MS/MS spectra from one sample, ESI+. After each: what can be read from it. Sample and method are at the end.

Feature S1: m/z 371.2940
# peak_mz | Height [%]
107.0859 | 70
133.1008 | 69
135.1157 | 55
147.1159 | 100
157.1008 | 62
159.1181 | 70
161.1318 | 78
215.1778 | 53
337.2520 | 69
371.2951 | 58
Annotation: Likely formula C25H42O4 ([M+H-2H2O]+, ion C25H39O2+). Confidence 0.71. Retention 6.3 min.
Assigned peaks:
m/z 371.2951 C25H39O2+ (precursor)
m/z 337.2520 C24H33O+ (CH6O lost)
m/z 215.1778 C16H23+ (C9H16O2 lost)
m/z 161.1318 C12H17+
m/z 157.1008 C12H13+
m/z 147.1159 C11H15+
m/z 135.1157 C10H15+
m/z 133.1008 C10H13+
m/z 107.0859 C8H11+
Possible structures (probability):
COC(=O)CCC(C)C1CCC2C3CCC4C=CCCC4(C)C3CC(O)C12C as [M+H-H2O]+ 0.05
COC(=O)CCC(C)C1CCC2C3CCC4CC(O)CCC4(C)C3C(O)CC12C as [M+H-2H2O]+ 0.05
CC(CCC(=O)O)C1CCC2C3C(O)C(C)C4CC(O)CCC4(C)C3CCC12C as [M+H-2H2O]+ 0.04
COC1CC2C(CCC3CC(O)CCC32C)C2CCC(C(C)CCC(=O)O)C12C as [M+H-2H2O]+ 0.04
none of these 0.82

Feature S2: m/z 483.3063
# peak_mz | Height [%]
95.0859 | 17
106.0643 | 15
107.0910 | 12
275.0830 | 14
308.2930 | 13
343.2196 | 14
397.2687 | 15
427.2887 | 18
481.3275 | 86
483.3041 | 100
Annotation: Fragments with one fitting formula: 95.0859 C7H11+. Retention 6.6 min.

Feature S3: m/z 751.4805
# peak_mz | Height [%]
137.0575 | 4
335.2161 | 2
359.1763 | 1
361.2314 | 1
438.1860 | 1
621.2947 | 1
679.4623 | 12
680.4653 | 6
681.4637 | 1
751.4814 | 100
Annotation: Tentative composition C36H72NaO14+. This ion alone may not settle the call. Confidence 0.75. Retention 6.2 min.
Assigned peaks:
m/z 751.4814 C36H72NaO14+ (precursor)
m/z 137.0575 C6H10NaO2+

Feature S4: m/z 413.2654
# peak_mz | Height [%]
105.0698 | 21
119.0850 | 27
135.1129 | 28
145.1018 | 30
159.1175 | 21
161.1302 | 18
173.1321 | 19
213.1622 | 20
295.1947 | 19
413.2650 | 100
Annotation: Tentative composition C24H38NaO4+. Retention 6.4 min.

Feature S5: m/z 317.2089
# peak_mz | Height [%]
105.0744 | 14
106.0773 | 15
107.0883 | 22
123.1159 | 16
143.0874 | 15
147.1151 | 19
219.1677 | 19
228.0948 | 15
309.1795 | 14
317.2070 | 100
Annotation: Tentative composition C18H30NaO3+. This scan alone may not settle the call. Much of the strong signal is not assigned to this ion. Retention 6.7 min.

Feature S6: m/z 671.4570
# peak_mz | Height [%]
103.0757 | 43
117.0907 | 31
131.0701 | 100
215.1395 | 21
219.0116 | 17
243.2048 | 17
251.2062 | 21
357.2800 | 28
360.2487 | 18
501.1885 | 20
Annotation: Tentative composition C33H67O13+. This scan alone may not settle the call. Much of the strong signal is not assigned to this ion. Retention 6.0 min.

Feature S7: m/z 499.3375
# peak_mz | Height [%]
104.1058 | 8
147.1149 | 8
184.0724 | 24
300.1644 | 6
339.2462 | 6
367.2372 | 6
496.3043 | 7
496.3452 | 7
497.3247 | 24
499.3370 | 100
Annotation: Fragments with one fitting formula: 104.1058 C5H14NO+. Retention 6.6 min.

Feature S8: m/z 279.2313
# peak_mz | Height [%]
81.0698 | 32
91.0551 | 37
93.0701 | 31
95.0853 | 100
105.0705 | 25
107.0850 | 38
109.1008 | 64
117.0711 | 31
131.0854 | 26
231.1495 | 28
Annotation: Ion formula C18H31O2+; adduct and structure open. Retention 6.6 min.

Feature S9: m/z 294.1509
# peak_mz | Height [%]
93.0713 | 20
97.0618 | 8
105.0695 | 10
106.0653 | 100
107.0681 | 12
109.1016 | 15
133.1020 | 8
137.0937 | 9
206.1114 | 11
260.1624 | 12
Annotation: Likely formula C16H23NO2S ([M+H]+, ion C16H24NO2S+). This scan alone may not settle the call. Confidence 0.71. Retention 6.0 min.
Assigned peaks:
m/z 260.1624 C16H22NO2+ (H2S lost)
m/z 133.1020 C10H13+ (C6H11NO2S lost)
m/z 109.1016 C8H13+ (C8H11NO2S lost)
m/z 106.0653 C7H8N+ (C9H16O2S lost)
m/z 105.0695 C8H9+ (C8H15NO2S lost)

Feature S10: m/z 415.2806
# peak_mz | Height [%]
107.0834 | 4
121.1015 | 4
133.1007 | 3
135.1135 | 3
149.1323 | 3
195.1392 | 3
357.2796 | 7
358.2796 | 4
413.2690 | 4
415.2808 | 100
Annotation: Likely formula C24H40O4 ([M+Na]+, ion C24H40NaO4+). Confidence 0.99. Retention 6.0 min.
Assigned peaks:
m/z 415.2808 C24H40NaO4+ (precursor)
m/z 357.2796 C24H37O2+ (H3NaO2 lost)
m/z 195.1392 C12H19O2+
m/z 149.1323 C11H17+
m/z 133.1007 C10H13+
m/z 121.1015 C9H13+
Possible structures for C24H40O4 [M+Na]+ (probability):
3beta,4beta-Dihydroxy-5beta-cholan-24-oic acid, CC(CCC(=O)O)C1CCC2C3CCC4C(O)C(O)CCC4(C)C3CCC12C 0.08
CC(CCC(=O)O)C1CCC2C3CCC4CC(O)CCC4(C)C3C(O)CC12C 0.07
1beta,3alpha-Dihydroxy-5beta-cholan-24-oic Acid, CC(CCC(=O)O)C1CCC2C3CCC4CC(O)CC(O)C4(C)C3CCC12C 0.06
Deoxycholic acid, CC(CCC(=O)O)C1CCC2C3CCC4CC(O)CCC4(C)C3CC(O)C12C 0.05
Isodeoxycholic acid, CC(CCC(=O)O)C1CCC2C3C(O)CC4CCCCC4(C)C3CC(O)C12C 0.05
none of these 0.69

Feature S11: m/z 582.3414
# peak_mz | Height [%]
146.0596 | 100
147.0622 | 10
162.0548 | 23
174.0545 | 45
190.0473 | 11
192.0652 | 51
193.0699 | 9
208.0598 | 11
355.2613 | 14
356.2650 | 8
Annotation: Tentative composition C34H48NO7+. This scan alone may not settle the call. Confidence 0.71. Retention 5.9 min.
Assigned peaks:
m/z 355.2613 C24H35O2+
m/z 208.0598 C10H10NO4+
m/z 192.0652 C10H10NO3+
m/z 174.0545 C10H8NO2+
m/z 162.0548 C9H8NO2+
m/z 146.0596 C9H8NO+

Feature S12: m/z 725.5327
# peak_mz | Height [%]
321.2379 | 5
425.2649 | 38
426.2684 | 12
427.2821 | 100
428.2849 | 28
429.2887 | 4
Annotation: Tentative formulas, best first: C40H73N2O9+ 0.09. Retention 6.7 min.

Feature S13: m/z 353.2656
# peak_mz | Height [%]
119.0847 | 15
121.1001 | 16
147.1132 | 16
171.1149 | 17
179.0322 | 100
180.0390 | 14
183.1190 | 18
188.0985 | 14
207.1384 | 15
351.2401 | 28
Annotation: Tentative composition C21H37O4+. The call may need more than this one scan. Much of the strong signal is not assigned to this ion. Retention 6.3 min.

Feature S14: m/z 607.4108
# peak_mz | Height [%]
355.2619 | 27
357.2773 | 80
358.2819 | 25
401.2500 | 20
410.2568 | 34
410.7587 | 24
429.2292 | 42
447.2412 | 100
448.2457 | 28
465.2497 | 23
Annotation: Unknown. Retention 6.1 min.

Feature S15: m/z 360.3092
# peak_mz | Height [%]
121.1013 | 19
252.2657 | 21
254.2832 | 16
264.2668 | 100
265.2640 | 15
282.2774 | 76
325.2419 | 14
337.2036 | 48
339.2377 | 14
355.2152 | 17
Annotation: Tentatively the lipid Cer 20:0;O3 (C20H41NO4, [M+H]+). Confidence 0.56. Retention 6.7 min.
Assigned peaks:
m/z 282.2774 C18H36NO+ (C2H6O3 lost)
m/z 264.2668 C18H34N+ (C2H8O4 lost)
m/z 254.2832 C17H36N+ (C3H6O4 lost)
m/z 121.1013 C9H13+

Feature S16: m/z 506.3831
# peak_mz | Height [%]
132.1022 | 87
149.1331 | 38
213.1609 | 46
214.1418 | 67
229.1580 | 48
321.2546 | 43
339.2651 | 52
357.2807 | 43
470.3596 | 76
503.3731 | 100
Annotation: Ion formula C30H52NO5+; adduct and structure open. Much of the strong signal is not assigned to this ion. Retention 6.3 min.

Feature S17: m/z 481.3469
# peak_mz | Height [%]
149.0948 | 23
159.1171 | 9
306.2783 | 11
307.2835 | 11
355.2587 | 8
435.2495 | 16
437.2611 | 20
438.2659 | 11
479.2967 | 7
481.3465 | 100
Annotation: Fragments with one fitting formula: 159.1171 C12H15+. Retention 6.2 min.

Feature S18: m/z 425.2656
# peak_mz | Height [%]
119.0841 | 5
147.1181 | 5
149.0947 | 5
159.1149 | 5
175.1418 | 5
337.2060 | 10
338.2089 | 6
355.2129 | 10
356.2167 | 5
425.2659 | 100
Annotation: Tentative composition C25H38NaO4+. This scan alone may not settle the call. Retention 6.8 min.

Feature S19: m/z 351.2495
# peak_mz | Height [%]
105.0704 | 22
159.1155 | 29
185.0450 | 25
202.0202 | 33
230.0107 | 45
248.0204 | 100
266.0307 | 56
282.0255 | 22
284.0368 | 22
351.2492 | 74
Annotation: Fragments with one fitting formula: 105.0704 C8H9+. Retention 5.9 min.

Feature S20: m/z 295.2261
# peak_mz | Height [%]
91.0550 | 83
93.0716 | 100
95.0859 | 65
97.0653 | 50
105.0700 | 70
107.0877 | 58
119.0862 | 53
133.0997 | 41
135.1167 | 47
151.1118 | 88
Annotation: Ion formula C18H31O3+; adduct and structure open. Retention 6.7 min.

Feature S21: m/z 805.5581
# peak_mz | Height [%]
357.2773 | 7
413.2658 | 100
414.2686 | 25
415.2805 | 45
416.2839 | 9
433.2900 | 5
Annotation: Tentatively CC(CCC(=O)O)C1CCC2C3C(O)CC4CC(OC(=O)CCC(C)C5CCC6C7C(O)CC8CC(O)CCC8(C)C7CC(O)C56C)CCC4(C)C3CCC12C or a related isomer (C48H78O8, [M+Na]+). This ion alone may not settle the call. Confidence 0.51. Retention 6.1 min.

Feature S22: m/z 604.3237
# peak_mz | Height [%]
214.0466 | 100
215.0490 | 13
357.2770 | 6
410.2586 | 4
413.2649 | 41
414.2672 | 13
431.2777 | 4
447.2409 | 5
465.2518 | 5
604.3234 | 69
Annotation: Tentative composition C34H47NNaO7+. Confidence 0.64. Retention 6.2 min.
Assigned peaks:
m/z 604.3234 C34H47NNaO7+ (precursor)
m/z 214.0466 C10H9NNaO3+
Possible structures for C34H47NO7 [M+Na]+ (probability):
CC(CCC(=O)O)C1CCC2C3C(O)CC4CC(OC(=O)CC5C(=O)Nc6ccccc65)CCC4(C)C3CC(O)C12C (in silico) 0.23
none of these 0.77

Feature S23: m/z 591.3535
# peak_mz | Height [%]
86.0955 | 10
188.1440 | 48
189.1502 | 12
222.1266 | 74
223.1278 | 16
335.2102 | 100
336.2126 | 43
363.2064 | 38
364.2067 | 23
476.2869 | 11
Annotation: Tentative composition C34H47N4O5+. Confidence 0.63. Retention 6.3 min.
Assigned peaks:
m/z 476.2869 C29H38N3O3+ (C5H9NO2 lost)
m/z 363.2064 C23H27N2O2+
m/z 335.2102 C22H27N2O+
m/z 222.1266 C16H16N+
m/z 188.1440 C13H18N+
m/z 86.0955 C5H12N+

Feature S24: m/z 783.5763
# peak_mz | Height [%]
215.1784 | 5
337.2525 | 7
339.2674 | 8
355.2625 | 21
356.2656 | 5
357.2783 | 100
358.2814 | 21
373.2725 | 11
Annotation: Tentatively CC(CCC(=O)O)C1CCC2C3C(O)CC4CC(OC(=O)CCC(C)C5CCC6C7C(O)CC8CC(O)CCC8(C)C7CC(O)C56C)CCC4(C)C3CCC12C or a related isomer (C48H78O8, [M+H]+). Confidence 0.52. Retention 6.1 min.
Assigned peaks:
m/z 373.2725 C24H37O3+
m/z 357.2783 C24H37O2+
m/z 355.2625 C24H35O2+
m/z 339.2674 C24H35O+
m/z 337.2525 C24H33O+
m/z 215.1784 C16H23+
Possible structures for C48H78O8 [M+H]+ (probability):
CC(CCC(=O)O)C1CCC2C3C(O)CC4CC(OC(=O)CCC(C)C5CCC6C7C(O)CC8CC(O)CCC8(C)C7CC(O)C56C)CCC4(C)C3CCC12C 0.38
CC(CCC(=O)OC1CCC2(C)C(C1)CC(O)C1C2CC(O)C2(C)C(C(C)CCC(=O)O)CCC12)C1CCC2C3CCC4CC(O)CCC4(C)C3CC(O)C12C 0.10
CC(CCC(=O)OC1CCC2(C)C(C1)CC(O)C1C2CC(O)C2(C)C(C(C)CCC(=O)O)CCC12)C1CCC2C3C(O)CC4CC(O)CCC4(C)C3CCC12C 0.07
none of these 0.45

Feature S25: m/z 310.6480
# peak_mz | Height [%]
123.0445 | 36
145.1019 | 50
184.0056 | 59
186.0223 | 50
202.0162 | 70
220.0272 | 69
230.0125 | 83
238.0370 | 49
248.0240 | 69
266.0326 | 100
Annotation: Unassigned. Retention 6.2 min.

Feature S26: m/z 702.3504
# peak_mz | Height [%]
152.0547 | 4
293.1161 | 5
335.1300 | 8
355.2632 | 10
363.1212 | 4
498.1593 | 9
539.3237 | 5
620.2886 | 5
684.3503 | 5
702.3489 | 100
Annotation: Tentative formulas, best first: C41H47F3N3O4+ 0.84. The first would be C41H46F3N3O4 as [M+H]+. Retention 6.2 min.

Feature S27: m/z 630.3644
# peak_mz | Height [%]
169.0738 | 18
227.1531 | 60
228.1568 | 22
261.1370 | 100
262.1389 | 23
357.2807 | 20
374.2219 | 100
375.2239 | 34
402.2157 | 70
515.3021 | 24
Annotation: Not annotated. Retention 6.0 min.

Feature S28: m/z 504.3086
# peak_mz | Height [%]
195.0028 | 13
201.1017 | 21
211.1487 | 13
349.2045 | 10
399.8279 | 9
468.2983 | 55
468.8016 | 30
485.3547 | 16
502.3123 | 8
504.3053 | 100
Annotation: Not annotated. Retention 6.5 min.

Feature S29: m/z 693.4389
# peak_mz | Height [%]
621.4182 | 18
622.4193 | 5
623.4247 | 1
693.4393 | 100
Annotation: Tentative composition C33H66NaO13+. This ion alone may not settle the call. Confidence 0.75. Retention 5.9 min.

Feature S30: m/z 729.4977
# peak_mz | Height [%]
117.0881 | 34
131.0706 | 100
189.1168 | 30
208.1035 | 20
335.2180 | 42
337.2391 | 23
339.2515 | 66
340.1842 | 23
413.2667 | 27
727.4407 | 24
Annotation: Tentative composition C36H73O14+. This scan alone may not settle the call. Much of the strong signal is not assigned to this ion. Retention 6.3 min.

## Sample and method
Source: Mus musculus
Instrument: maXis
Treatment stage: Post-treatment
Method: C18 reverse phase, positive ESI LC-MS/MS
Time: day after treatment: d11
Treatment: drinking water only (control)
Material: feces
Repository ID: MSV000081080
